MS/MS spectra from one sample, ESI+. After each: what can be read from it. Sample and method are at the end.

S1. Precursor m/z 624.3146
184.0733 <100>[C5H15NO4P+] 125.0000 <6>[C2H6O4P+] 104.1069 <53>[C5H14NO+] 86.0964 <24>[C5H12N+]
Call: Ion formula probably C28H51NO12P+. (p = 0.67). It comes off at 3.6 min.

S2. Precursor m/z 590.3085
184.0733 <100>[C5H15NO4P+] 124.9999 <8>[C2H6O4P+] 104.1070 <48>[C5H14NO+] 86.0965 <21>[C5H12N+]
Call: Ion formula probably C28H49NO10P+. (p = 0.75). It comes off at 3.8 min.

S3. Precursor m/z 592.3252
184.0733 <100>[C5H15NO4P+] 104.1070 <20>[C5H14NO+] 86.0965 <15>[C5H12N+]
Call: Ion formula probably C28H51NO10P+. A better scan would help confirm this. (p = 0.74). It comes off at 3.6 min.
Chance of each structure for C28H50NO10P [M+H]+: 2-(prostaglandin H2)-glycero-3-phosphocholine, CCCCCC(O)C=CC1C2CC(OO2)C1CC=CCCCC(=O)OC(CO)COP(=O)([O-])OCC[N+](C)(C)C: 0.10 | 2-(prostaglandin E2)-glycero-3-phosphocholine, CCCCCC(O)C=CC1C(O)CC(=O)C1CC=CCCCC(=O)OC(CO)COP(=O)([O-])OCC[N+](C)(C)C: 0.07 | not listed: 0.83

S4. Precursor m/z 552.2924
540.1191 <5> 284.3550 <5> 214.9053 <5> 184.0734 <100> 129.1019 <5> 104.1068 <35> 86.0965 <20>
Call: Ranked ion formulas (unconfirmed): C28H46N3O4S2+ (score 0.09, explains 72%). Low-mass fragments fit 129.1019 C6H13N2O+, 104.1068 C5H14NO+, 86.0965 C5H12N+. Commonly read as 104.1068 (choline), though other structures fit. It comes off at 3.6 min.

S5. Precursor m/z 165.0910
165.0913 <33>[C10H13O2+ (precursor)] 147.0801 <13>[C10H11O+ (loss of H2O)] 142.9669 <100> 137.0958 <21>[C9H13O+ (loss of CO)] 121.0646 <11>[C8H9O+ (loss of C2H4O)] 119.0852 <23>[C9H11+ (loss of CH2O2)] 115.9642 <25> 109.0647 <11>[C7H9O+ (loss of C3H4O)] 105.0698 <17>[C8H9+ (loss of C2H4O2)] 95.0492 <14>[C6H7O+ (loss of C4H6O)] 91.0543 <25>[C7H7+ (loss of C3H6O2)] 83.9299 <11> 81.0700 <12>[C6H9+ (loss of C4H4O2)] 81.0335 <42>[C5H5O+ (loss of C5H8O)]
Call: Composition C10H13O2+; not identified further. (p = 1.00). It comes off at 3.5 min.

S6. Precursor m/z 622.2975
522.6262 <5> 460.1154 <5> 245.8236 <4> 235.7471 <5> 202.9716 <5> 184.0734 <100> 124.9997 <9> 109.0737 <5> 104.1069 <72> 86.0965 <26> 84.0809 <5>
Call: Low-mass fragments fit 104.1069 C5H14NO+, 86.0965 C5H12N+, 84.0809 C5H10N+. Commonly read as 104.1069 (choline), though other structures fit. It comes off at 3.8 min.

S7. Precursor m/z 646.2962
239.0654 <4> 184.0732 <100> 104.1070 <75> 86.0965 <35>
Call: Low-mass fragments fit 104.1070 C5H14NO+, 86.0965 C5H12N+. Commonly read as 104.1070 (choline), though other structures fit. It comes off at 3.5 min.

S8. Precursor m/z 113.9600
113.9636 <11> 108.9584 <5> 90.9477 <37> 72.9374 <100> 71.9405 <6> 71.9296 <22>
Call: Reads as inorganic or metal-containing ion. (p = 0.80). It comes off at 3.5 min.

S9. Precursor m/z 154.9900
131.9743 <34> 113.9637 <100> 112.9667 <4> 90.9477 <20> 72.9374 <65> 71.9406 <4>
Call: Reads as inorganic or metal-containing ion. (p = 0.80). It comes off at 3.9 min.

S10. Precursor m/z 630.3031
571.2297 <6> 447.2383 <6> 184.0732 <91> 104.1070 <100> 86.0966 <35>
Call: Ranked ion formulas (unconfirmed): C35H45NNaO8+ (score 0.15, explains 86%). Low-mass fragments fit 104.1070 C5H14NO+, 86.0966 C5H12N+. Commonly read as 104.1070 (choline), though other structures fit. It comes off at 3.4 min.

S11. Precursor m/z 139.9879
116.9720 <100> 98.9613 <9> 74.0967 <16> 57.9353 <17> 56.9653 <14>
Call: Reads as inorganic or metal-containing ion. (p = 0.80). It comes off at 3.9 min.

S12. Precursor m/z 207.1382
207.1376 <100>[C13H19O2+ (precursor)] 189.1285 <26> 161.1336 <12> 149.0601 <13>[C9H9O2+ (loss of C4H10)] 147.0804 <50>[C10H11O+ (loss of C3H8O)] 133.9747 <26> 133.1016 <16>[C10H13+ (loss of C3H6O2)] 133.0653 <45>[C9H9O+ (loss of C4H10O)] 119.0860 <25>[C9H11+ (loss of C4H8O2)] 115.9640 <70> 109.0649 <12>[C7H9O+ (loss of C6H10O)] 105.0698 <23>[C8H9+] 93.0698 <12>[C7H9+] 84.9601 <39>
Call: Composition C13H19O2+; not identified further. (p = 0.99). It comes off at 3.9 min.

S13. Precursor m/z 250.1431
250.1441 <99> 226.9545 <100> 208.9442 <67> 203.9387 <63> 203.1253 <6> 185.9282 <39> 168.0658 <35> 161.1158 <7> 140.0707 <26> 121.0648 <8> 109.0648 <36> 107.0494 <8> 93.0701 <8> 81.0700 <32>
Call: Composition C14H20NO3+; not identified further. A better scan would help confirm this. Much of the strong signal is not assigned to this ion. It comes off at 4.0 min.

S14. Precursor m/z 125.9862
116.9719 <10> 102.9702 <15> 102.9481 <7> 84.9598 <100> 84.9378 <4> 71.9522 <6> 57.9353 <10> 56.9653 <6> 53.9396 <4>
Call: Reads as inorganic or metal-containing ion. (p = 0.80). It comes off at 3.7 min.

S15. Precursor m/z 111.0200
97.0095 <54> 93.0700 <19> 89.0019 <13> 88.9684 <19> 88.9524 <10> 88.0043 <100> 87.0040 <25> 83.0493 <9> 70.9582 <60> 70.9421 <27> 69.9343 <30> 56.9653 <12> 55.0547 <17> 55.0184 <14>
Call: Low-mass fragments fit 55.0184 C3H3O+. It comes off at 3.9 min.

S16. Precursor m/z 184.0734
184.0732 <100>[C5H15NO4P+ (precursor)] 157.1006 <4> 157.0658 <4> 155.0859 <5> 133.9748 <4> 129.0699 <14> 124.9996 <38>[C2H6O4P+ (loss of C3H9N)] 120.9648 <12> 118.9672 <23> 115.9641 <16> 86.0965 <56>[C5H12N+ (loss of H3PO4)] 84.9598 <13> 81.0700 <4> 60.0812 <5>[C3H10N+ protonated trimethylamine]
Call: [M]+ of C5H15NO4P: Phosphocholine, C[N+](C)(C)CCOP(=O)([O-])O. A better scan would help confirm this. (p = 0.90). It comes off at 3.6 min.
Chance of each structure for C5H14NO4P [M]+: Phosphocholine, C[N+](C)(C)CCOP(=O)([O-])O: 0.90 | not listed: 0.10

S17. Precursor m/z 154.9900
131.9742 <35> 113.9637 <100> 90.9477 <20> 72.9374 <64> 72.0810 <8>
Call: Reads as inorganic or metal-containing ion. (p = 0.80). It comes off at 3.4 min.

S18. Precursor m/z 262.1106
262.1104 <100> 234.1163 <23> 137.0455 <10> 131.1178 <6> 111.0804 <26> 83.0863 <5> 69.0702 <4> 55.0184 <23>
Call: Ranked ion formulas (unconfirmed): C11H20NO4S+ (score 0.44, explains 68%). Mass differences fit CO to 234.1163. Low-mass fragments fit 111.0804 C7H11O+, 69.0702 C5H9+, 55.0184 C3H3O+. It comes off at 3.5 min.

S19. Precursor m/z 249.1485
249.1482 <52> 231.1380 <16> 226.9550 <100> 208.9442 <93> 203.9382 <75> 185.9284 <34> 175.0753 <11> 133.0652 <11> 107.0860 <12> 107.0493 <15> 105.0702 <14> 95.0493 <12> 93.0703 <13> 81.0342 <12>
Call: Ion formula probably C15H21O3+. A better scan would help confirm this. Much of the strong signal is not assigned to this ion. It comes off at 3.9 min.

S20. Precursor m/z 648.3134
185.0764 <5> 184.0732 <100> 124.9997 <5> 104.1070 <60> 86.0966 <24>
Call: Low-mass fragments fit 104.1070 C5H14NO+, 86.0966 C5H12N+. Commonly read as 104.1070 (choline), though other structures fit. It comes off at 3.4 min.

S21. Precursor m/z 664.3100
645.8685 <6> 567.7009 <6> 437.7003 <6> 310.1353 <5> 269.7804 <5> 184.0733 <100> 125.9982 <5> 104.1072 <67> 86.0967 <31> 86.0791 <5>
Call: Low-mass fragments fit 104.1072 C5H14NO+, 86.0967 C5H12N+. Commonly read as 104.1072 (choline), though other structures fit. It comes off at 3.4 min.

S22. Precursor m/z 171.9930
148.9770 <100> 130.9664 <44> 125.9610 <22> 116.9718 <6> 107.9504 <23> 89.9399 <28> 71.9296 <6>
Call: Reads as inorganic or metal-containing ion. (p = 0.80). It comes off at 3.9 min.

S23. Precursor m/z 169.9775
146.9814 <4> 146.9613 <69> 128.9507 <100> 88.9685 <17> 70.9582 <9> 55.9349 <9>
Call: Reads as inorganic or metal-containing ion. (p = 0.80). It comes off at 3.9 min.

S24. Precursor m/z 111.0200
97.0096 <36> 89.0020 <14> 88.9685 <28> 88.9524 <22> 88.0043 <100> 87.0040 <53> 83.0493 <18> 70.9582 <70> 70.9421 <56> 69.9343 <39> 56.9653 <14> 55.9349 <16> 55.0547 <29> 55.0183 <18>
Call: Low-mass fragments fit 55.0183 C3H3O+. It comes off at 3.4 min.

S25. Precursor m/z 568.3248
184.0735 <100>[C5H15NO4P+] 124.9998 <7>[C2H6O4P+] 104.1070 <68>[C5H14NO+] 86.0966 <20>[C5H12N+]
Call: Tentatively the lipid PC 18:1;O2 (C26H50NO10P, [M+H]+). (p = 0.84). It comes off at 3.9 min.

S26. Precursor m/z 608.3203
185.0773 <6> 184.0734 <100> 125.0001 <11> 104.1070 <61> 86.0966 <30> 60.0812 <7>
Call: Ranked ion formulas (unconfirmed): C28H51NO11P+ (score 0.59, explains 77%). The first would be C28H50NO11P as [M+H]+. Assuming C28H51NO11P+: main product ions: 184.0734 C5H15NO4P+, 125.0001 C2H6O4P+, 104.1070 C5H14NO+, 86.0966 C5H12N+, 60.0812 C3H10N+. It comes off at 3.9 min.

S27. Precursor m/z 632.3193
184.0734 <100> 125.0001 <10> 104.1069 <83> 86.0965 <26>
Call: Ranked ion formulas (unconfirmed): C35H47NNaO8+ (score 0.35, explains 68%). Low-mass fragments fit 104.1069 C5H14NO+, 86.0965 C5H12N+. Commonly read as 104.1069 (choline), though other structures fit. It comes off at 4.0 min.

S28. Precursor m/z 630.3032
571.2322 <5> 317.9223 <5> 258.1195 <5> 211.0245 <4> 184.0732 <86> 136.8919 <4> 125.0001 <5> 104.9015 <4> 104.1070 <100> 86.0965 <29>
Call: Ranked ion formulas (unconfirmed): C25H54NNaO11PS+ (score 0.49, explains 86%); C30H49NO11P+ (score 0.41, explains 76%); C35H45NNaO8+ (score 0.09, explains 76%). Low-mass fragments fit 104.1070 C5H14NO+, 86.0965 C5H12N+. Commonly read as 104.1070 (choline), though other structures fit. It comes off at 4.0 min.

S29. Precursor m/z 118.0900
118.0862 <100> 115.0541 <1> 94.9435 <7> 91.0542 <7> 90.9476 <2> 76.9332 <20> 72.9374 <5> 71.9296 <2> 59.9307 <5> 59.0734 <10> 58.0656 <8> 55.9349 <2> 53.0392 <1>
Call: Unassigned. It comes off at 3.8 min.

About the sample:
Source: Mus musculus
Instrument: Q Exactive
Method: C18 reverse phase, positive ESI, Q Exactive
Material: kidney
Sex: female
Extract: methanol-water (1:1)
Project: ABX 3D Mouse Plates 17-21
